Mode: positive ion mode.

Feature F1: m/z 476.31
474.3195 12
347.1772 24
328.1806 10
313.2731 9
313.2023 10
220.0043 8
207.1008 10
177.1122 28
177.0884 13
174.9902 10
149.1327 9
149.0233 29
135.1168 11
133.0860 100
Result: By mass alone: 149.1327 C11H17+, 135.1168 C10H15+. Eluted at 61.3 min.

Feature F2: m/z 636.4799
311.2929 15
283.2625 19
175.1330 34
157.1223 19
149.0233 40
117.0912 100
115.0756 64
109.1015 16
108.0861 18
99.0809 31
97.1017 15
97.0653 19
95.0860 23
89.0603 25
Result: By mass alone: 117.0912 C6H13O2+, 115.0756 C6H11O2+, 109.1015 C8H13+, 99.0809 C6H11O+, 97.1017 C7H13+, 97.0653 C6H9O+, 95.0860 C7H11+, 89.0603 C4H9O2+. Eluted at 61.3 min.

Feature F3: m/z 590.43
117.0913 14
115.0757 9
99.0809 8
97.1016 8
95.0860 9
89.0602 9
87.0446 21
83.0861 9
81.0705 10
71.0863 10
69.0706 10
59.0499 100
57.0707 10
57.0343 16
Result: By mass alone: 117.0913 C6H13O2+, 115.0757 C6H11O2+, 99.0809 C6H11O+, 97.1016 C7H13+, 95.0860 C7H11+, 89.0602 C4H9O2+, 87.0446 C4H7O2+, 83.0861 C6H11+, 81.0705 C6H9+, 71.0863 C5H11+, 69.0706 C5H9+, 59.0499 C3H7O+, 57.0707 C4H9+, 57.0343 C3H5O+. Eluted at 61.4 min.

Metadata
Sample origin: Theonella swinhoei
MS platform: Q Exactive
Preparation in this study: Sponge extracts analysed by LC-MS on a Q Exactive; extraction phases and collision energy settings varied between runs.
Data set: Theonella swinhoei (white chemotype)
Accession: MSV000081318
